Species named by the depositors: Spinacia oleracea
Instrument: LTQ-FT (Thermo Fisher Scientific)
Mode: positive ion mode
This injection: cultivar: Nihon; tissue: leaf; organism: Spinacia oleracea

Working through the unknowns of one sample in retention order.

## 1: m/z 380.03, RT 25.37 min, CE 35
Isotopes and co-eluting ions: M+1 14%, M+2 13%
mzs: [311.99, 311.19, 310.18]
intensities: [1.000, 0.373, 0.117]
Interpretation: Reads as inorganic or metal-containing ion. This scan alone may not settle the call.

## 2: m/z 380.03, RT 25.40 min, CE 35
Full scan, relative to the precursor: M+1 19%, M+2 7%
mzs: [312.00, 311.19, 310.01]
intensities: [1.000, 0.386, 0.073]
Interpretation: Reads as inorganic or metal-containing ion. This scan alone may not settle the call.

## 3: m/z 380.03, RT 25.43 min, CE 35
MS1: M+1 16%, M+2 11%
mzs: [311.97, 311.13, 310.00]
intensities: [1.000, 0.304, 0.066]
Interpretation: Reads as inorganic or metal-containing ion. This scan alone may not settle the call.

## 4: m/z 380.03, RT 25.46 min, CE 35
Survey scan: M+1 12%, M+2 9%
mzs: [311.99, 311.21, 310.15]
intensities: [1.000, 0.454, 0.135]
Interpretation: Reads as inorganic or metal-containing ion. This scan alone may not settle the call.

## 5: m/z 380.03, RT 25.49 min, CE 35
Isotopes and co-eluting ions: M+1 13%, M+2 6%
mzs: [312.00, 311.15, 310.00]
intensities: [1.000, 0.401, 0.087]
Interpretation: Reads as inorganic or metal-containing ion. This scan alone may not settle the call.

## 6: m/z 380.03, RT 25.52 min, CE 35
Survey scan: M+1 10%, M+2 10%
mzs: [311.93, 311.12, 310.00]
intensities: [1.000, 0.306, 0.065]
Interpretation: Reads as inorganic or metal-containing ion. This scan alone may not settle the call.

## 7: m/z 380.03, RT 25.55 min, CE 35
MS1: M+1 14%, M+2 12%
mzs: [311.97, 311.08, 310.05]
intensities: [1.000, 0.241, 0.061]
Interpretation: Reads as inorganic or metal-containing ion. This scan alone may not settle the call.

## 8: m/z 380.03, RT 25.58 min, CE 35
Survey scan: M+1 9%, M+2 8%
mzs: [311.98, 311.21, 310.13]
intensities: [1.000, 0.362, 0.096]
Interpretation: Reads as inorganic or metal-containing ion. This scan alone may not settle the call.

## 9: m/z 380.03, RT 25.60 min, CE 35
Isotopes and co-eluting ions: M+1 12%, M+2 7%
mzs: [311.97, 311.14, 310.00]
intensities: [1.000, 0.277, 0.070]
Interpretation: Reads as inorganic or metal-containing ion. This scan alone may not settle the call.

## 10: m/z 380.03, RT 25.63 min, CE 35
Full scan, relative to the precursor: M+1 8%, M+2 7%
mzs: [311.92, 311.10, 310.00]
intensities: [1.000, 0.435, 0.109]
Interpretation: Reads as inorganic or metal-containing ion. This scan alone may not settle the call.

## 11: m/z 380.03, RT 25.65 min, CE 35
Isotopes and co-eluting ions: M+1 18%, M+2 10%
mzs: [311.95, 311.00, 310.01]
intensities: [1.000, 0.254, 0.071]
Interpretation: Reads as inorganic or metal-containing ion.

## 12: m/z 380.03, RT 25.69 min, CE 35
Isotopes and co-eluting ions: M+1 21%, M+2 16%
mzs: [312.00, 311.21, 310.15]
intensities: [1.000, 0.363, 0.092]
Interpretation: Reads as inorganic or metal-containing ion. This scan alone may not settle the call.

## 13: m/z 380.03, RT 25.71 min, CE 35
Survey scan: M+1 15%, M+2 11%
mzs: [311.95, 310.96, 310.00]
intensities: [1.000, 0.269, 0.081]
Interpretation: Reads as inorganic or metal-containing ion.

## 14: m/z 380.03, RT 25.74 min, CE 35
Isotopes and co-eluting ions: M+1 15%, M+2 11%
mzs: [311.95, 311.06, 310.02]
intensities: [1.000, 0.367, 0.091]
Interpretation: Reads as inorganic or metal-containing ion. This scan alone may not settle the call.

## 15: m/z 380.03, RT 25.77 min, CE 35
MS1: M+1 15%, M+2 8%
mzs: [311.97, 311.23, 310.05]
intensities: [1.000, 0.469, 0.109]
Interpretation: Reads as inorganic or metal-containing ion. This scan alone may not settle the call.

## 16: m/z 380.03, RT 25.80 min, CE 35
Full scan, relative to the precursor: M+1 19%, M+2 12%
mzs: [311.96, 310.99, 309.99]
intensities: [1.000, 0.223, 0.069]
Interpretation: Reads as inorganic or metal-containing ion. This scan alone may not settle the call.

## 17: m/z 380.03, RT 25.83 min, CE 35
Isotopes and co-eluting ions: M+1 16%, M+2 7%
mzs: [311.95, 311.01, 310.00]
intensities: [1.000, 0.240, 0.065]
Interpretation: Reads as inorganic or metal-containing ion. This scan alone may not settle the call.

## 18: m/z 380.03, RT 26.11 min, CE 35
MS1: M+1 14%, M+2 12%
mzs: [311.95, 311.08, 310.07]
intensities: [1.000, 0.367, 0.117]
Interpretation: Reads as inorganic or metal-containing ion. This scan alone may not settle the call.

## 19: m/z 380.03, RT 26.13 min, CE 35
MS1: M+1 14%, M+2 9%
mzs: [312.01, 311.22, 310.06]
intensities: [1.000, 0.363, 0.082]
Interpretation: Reads as inorganic or metal-containing ion. This scan alone may not settle the call.

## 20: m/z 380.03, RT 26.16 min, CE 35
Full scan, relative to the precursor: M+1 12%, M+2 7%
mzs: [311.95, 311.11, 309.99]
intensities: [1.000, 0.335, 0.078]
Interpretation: Reads as inorganic or metal-containing ion. This scan alone may not settle the call.

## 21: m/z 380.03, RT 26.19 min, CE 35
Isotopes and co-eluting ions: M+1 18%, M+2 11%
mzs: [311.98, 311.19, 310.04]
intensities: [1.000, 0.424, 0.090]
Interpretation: Reads as inorganic or metal-containing ion. This scan alone may not settle the call.

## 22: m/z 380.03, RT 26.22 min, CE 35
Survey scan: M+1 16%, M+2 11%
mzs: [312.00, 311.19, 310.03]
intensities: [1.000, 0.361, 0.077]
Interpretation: Reads as inorganic or metal-containing ion. This scan alone may not settle the call.
